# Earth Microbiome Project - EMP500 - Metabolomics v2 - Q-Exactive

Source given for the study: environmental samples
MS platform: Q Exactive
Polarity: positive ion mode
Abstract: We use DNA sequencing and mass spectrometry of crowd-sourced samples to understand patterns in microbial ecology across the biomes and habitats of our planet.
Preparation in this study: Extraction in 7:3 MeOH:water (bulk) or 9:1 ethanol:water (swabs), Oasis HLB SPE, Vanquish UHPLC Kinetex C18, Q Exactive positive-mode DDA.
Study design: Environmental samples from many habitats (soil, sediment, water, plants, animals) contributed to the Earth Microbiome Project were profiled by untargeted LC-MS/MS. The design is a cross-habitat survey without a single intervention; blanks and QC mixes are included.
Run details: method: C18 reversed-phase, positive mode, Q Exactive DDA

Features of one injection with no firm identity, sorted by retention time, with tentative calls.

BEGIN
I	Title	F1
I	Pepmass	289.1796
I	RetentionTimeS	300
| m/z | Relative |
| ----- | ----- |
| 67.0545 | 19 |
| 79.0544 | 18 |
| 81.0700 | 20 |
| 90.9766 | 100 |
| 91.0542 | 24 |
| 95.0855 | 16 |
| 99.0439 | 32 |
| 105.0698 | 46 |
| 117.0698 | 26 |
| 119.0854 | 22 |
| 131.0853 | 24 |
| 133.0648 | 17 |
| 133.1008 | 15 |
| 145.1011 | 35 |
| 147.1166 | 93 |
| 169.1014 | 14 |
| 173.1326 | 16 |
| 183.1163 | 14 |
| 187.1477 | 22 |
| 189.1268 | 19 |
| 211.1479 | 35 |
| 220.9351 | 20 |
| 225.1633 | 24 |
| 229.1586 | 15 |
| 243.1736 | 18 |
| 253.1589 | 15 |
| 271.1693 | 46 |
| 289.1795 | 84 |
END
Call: Neutral losses: H2O to 271.1693, 2 H2O to 253.1589, CH2O2 to 243.1736, CH2O2 + H2O to 225.1633. Assigned ions: 271.1693 C18H23O2+, 211.1479 C16H19+, 147.1166 C11H15+, 145.1011 C11H13+, 105.0698 C8H9+, 99.0439 C5H7O2+. Composition C18H25O3+; not identified further. Confidence 0.99.
Possible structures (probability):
CCC=CCC1C(=O)C=CC1C=CC(O)CCCCC(=O)O as [M+H-H2O]+: 0.07
CC12CCC3C(CCC45CC(=O)CCC34O5)C1CCC2=O as [M+H]+: 0.06
CC12CCC3C(CC=C4OC(=O)CCC43C)C1CCC2=O as [M+H]+: 0.03
not listed: 0.84

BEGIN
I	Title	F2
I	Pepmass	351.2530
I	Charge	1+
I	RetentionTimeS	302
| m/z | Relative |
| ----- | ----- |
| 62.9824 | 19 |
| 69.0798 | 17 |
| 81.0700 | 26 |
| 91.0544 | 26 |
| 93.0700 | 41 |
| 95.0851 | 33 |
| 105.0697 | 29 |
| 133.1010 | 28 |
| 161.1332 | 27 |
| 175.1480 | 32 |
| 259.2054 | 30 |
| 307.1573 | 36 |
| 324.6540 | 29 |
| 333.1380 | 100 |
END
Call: Fragment formulas: 95.0851 C7H11+, 93.0700 C7H9+. Ion formula probably C21H35O4+. Confidence 0.71.
Possible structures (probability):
Tetrahydrocorticosterone, CC12CC(O)C3C(CCC4CC(O)CCC43C)C1CCC2C(=O)CO as [M+H]+: 0.32
Tetrahydrodeoxycortisol, CC12CCC(O)CC1CCC1C2CCC2(C)C1CCC2(O)C(=O)CO as [M+H]+: 0.07
Beta-Cortol, CC12CCC(O)CC1CCC1C2C(O)CC2(C)C1CCC2(O)C(O)CO as [M+H-H2O]+: 0.05
not listed: 0.56

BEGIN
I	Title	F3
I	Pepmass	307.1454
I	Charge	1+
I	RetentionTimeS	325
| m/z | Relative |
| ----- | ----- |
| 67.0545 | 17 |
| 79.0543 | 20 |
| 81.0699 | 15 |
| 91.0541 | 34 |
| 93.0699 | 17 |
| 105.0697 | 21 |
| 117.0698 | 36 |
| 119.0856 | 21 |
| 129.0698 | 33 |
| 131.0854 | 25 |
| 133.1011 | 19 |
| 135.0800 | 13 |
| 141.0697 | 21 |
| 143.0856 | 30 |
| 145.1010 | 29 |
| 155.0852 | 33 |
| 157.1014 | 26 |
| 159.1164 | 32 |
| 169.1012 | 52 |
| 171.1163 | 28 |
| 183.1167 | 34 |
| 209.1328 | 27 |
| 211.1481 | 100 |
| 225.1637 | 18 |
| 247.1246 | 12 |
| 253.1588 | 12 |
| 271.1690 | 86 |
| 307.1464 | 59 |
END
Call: Neutral losses: HCl to 271.1690, C2H4O2 to 247.1246. Fragments: 271.1690 C18H23O2+, 211.1481 C16H19+, 169.1012 C13H13+, 117.0698 C9H9+. Ion formula probably C18H24ClO2+. Confidence 0.54.

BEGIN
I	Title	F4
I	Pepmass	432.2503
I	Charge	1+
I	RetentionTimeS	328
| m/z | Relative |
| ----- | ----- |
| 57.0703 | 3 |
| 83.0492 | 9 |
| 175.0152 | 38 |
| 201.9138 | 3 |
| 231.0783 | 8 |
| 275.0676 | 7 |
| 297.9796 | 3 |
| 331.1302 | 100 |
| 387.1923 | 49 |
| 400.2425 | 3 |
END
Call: Neutral losses: C2H7N to 387.1923. Ion formula probably C21H39NO6P+. Another ion of the same compound would help confirm this. Confidence 0.59.

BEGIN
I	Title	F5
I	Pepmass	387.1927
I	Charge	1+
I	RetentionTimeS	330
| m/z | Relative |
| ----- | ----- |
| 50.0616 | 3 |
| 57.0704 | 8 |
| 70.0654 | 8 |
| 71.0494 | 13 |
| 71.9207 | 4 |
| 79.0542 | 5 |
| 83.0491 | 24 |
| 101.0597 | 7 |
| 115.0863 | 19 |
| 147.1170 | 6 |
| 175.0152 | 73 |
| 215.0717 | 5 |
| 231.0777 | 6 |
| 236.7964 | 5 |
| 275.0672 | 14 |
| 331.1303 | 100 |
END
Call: Neutral losses: C4H8 to 331.1303. Fragments: 115.0863 C5H11N2O+, 83.0491 C5H7O+, 71.0494 C4H7O+, 70.0654 C4H8N+. Ion formula probably C21H27N2O5+.

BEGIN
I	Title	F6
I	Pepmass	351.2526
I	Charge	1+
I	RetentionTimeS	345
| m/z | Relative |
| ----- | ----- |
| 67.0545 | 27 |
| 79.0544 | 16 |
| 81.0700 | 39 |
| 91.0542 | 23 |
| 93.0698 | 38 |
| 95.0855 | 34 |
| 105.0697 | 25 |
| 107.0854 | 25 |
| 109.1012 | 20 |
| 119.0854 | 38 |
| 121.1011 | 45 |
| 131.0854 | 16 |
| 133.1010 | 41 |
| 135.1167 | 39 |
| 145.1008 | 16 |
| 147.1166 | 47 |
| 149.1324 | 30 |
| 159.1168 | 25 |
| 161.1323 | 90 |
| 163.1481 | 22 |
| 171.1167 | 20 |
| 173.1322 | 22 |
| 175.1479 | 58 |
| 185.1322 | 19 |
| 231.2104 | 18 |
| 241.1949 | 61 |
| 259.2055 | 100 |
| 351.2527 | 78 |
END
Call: Likely the lipid MG 18:4 (C21H34O4, [M+H]+). Confidence 0.72.

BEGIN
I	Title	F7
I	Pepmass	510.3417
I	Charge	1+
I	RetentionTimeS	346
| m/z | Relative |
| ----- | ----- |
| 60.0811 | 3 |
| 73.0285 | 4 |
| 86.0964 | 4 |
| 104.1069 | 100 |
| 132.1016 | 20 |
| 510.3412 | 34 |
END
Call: Fragments: 132.1016 C6H14NO2+, 104.1069 C5H14NO+, 86.0964 C5H12N+. Likely LDGCC 18:4, CCC=CCC=CCC=CCC=CCCCCC(=O)OCC(O)COC(OCC[N+](C)(C)C)C(=O)[O-] or a close isomer (C28H47NO7, [M+H]+). Confidence 0.77.
Possible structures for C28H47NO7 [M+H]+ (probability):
LDGCC 18:4, CCC=CCC=CCC=CCC=CCCCCC(=O)OCC(O)COC(OCC[N+](C)(C)C)C(=O)[O-]: 0.77
not listed: 0.23

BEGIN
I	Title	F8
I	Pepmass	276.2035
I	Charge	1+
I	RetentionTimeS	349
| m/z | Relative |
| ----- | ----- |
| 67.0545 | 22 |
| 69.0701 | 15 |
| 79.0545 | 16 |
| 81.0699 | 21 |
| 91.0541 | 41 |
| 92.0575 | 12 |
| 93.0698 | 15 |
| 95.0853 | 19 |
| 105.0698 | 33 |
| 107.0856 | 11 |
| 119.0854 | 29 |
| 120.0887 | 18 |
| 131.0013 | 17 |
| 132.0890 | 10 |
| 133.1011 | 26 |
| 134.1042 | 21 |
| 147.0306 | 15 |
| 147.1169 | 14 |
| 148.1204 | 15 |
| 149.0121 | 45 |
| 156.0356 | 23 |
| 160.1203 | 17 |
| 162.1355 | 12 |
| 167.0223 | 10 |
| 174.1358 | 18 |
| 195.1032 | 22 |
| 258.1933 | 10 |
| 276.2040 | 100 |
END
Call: Neutral losses: H2O to 258.1933. Composition C18H27O2+; not identified further. What was isolated is the M+1 isotope of that ion. Confidence 0.94.

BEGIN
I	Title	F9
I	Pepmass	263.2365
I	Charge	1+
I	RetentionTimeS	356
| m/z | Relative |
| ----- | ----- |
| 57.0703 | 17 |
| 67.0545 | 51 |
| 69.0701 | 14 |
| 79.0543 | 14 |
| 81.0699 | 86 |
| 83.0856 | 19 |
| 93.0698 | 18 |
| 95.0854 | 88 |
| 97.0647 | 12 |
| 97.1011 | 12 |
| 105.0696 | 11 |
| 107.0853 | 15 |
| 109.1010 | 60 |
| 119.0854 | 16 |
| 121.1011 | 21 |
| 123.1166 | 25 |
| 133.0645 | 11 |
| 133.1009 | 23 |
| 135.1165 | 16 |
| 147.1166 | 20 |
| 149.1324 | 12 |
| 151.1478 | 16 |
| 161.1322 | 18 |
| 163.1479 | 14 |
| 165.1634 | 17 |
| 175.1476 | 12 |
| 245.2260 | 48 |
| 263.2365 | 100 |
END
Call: Neutral losses: H2O to 245.2260. Main product ions: 109.1010 C8H13+, 95.0854 C7H11+, 81.0699 C6H9+. Composition C18H31O+; not identified further. Confidence 1.00.

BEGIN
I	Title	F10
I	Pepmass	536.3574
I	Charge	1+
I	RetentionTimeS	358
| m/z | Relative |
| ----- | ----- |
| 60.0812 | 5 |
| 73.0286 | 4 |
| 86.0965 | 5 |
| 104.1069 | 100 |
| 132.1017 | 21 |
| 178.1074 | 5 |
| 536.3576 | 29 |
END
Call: Tentatively LDGCC 20:5, CCC=CCC=CCC=CCC=CCC=CCCCC(=O)OCC(O)COC(OCC[N+](C)(C)C)C(=O)[O-] or a related isomer (C30H49NO7, [M+H]+). A better scan would help confirm this. Confidence 0.66.
Possible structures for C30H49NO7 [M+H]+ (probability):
LDGCC 20:5, CCC=CCC=CCC=CCC=CCC=CCCCC(=O)OCC(O)COC(OCC[N+](C)(C)C)C(=O)[O-]: 0.66
not listed: 0.34

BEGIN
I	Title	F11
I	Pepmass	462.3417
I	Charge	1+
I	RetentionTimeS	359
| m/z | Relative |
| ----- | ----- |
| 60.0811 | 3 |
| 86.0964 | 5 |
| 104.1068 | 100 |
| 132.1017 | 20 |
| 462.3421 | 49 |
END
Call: Main product ions: 132.1017 C6H14NO2+, 104.1068 C5H14NO+. Tentatively LDGCC 14:0, CCCCCCCCCCCCCC(=O)OCC(O)COC(OCC[N+](C)(C)C)C(=O)[O-] or a related isomer (C24H47NO7, [M+H]+). Confidence 0.63.
Possible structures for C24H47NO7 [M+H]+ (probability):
LDGCC 14:0, CCCCCCCCCCCCCC(=O)OCC(O)COC(OCC[N+](C)(C)C)C(=O)[O-]: 0.63
not listed: 0.37

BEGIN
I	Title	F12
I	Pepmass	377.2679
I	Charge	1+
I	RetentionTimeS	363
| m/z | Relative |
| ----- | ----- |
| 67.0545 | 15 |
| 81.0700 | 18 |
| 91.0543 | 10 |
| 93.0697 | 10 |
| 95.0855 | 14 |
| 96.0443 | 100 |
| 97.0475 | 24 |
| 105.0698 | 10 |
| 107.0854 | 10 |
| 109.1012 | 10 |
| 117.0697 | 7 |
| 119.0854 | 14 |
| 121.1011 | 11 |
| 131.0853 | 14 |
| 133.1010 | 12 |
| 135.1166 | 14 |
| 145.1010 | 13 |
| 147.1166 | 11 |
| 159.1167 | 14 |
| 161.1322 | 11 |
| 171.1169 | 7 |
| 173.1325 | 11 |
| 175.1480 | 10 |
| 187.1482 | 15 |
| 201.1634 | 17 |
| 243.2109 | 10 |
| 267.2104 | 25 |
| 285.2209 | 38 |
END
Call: Composition C23H37O4+; not identified further. A better scan would help confirm this. Confidence 0.95.

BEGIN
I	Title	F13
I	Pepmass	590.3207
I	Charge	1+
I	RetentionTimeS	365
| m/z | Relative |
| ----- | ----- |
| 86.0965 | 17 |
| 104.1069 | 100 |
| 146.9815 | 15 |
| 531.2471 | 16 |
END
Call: Neutral losses: C3H9N to 531.2471. Fragment formulas: 531.2471 C27H41NaO7P+, 146.9815 C2H5NaO4P+, 104.1069 C5H14NO+, 86.0965 C5H12N+. A weak lead: LPC 22:6, C30H50NO7P, [M+Na]+. Confidence 0.68.

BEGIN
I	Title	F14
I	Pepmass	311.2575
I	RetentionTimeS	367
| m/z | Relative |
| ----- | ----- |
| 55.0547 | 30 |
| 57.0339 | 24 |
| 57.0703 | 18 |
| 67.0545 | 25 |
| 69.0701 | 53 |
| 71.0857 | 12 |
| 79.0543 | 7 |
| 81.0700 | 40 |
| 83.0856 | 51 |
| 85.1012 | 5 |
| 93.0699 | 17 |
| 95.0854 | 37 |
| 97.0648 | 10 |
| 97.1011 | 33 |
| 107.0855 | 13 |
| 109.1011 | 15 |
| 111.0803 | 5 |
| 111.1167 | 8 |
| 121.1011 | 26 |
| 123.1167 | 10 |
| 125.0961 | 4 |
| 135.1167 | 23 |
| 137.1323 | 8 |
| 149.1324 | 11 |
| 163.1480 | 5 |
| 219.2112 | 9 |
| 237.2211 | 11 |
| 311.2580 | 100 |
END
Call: Fragment formulas: 83.0856 C6H11+, 81.0700 C6H9+, 69.0701 C5H9+. Likely formula C19H36O4 ([M+H-H2O]+, ion C19H35O3+). Class: Glycerolipids. Confidence 0.89.

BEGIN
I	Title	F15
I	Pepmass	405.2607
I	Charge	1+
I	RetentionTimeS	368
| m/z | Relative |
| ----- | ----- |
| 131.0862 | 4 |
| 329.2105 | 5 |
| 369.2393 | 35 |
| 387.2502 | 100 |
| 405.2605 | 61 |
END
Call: Neutral losses: H2O to 387.2502, 2 H2O to 369.2393. Tentatively 16,16-dimethyl Prostaglandin E1, CCCCC(C)(C)C(O)C=CC1C(O)CC(=O)C1CCCCCCC(=O)O or a related isomer (C22H38O5, [M+Na]+). Confidence 0.65.
Possible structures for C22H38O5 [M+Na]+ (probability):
misoprostol, CCCCC(C)(O)CC=CC1C(O)CC(=O)C1CCCCCCC(=O)OC: 0.26
16,16-dimethyl Prostaglandin E1, CCCCC(C)(C)C(O)C=CC1C(O)CC(=O)C1CCCCCCC(=O)O: 0.09
CC=C1CC(O)C(C=CC(O)CCCC(C)O)C1CCCCCCC(=O)O: 0.07
1a,1b-dihomo Prostaglandin E1, CCCCCC(O)C=CC1C(O)CC(=O)C1CCCCCCCCC(=O)O: 0.06
not listed: 0.52

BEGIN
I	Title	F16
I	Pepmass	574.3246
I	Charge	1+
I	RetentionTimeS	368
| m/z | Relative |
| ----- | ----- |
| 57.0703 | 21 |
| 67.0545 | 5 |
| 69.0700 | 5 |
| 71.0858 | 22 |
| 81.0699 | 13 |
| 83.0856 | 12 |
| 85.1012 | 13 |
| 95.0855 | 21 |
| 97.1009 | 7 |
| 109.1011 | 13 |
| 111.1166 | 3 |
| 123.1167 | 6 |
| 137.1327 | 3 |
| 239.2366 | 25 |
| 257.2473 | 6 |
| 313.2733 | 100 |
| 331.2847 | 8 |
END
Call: Fragments: 313.2733 C19H37O3+, 239.2366 C16H31O+, 71.0858 C5H11+. A weak lead: SQMG 16:0, C25H48O11S, [M+NH4]+. Confidence 0.68.

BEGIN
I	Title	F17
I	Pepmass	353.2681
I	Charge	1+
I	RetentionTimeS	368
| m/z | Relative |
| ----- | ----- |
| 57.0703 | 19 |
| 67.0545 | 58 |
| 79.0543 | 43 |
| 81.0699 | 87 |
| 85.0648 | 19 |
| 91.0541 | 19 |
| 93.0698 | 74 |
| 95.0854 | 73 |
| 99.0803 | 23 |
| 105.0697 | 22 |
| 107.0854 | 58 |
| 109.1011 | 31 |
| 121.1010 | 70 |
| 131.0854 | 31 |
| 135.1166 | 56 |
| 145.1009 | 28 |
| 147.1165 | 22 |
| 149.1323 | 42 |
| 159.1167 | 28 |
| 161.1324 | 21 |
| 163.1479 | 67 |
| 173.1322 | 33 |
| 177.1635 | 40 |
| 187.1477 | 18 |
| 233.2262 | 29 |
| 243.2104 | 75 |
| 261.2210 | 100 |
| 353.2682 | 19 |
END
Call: Main product ions: 261.2210 C18H29O+, 243.2104 C18H27+, 93.0698 C7H9+, 81.0699 C6H9+. A weak lead: MG 18:3, C21H36O4, [M+H]+. Confidence 0.57.

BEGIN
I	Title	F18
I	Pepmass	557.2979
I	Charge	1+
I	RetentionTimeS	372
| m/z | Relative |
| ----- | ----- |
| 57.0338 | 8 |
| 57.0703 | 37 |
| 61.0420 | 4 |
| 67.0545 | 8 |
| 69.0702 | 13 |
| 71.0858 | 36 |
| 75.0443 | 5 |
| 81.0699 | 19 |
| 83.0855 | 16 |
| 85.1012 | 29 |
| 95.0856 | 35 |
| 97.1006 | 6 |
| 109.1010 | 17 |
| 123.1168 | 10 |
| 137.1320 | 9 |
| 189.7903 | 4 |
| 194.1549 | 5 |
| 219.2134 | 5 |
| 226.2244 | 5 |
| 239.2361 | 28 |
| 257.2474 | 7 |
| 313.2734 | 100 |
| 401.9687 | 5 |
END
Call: Fragment formulas: 313.2734 C19H37O3+, 95.0856 C7H11+, 71.0858 C5H11+, 57.0703 C4H9+. Likely the lipid SQMG 16:0 (C25H48O11S, [M+H]+). Confidence 0.73.

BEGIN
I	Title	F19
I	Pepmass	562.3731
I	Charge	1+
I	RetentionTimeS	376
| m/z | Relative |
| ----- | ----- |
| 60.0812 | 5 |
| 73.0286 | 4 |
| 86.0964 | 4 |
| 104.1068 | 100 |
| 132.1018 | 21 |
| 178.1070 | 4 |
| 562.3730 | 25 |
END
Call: Fragment formulas: 178.1070 C7H16NO4+, 132.1018 C6H14NO2+, 104.1068 C5H14NO+, 86.0964 C5H12N+, 73.0286 C3H5O2+, 60.0812 C3H10N+. Ion formula probably C32H52NO7+. Confidence 0.85.
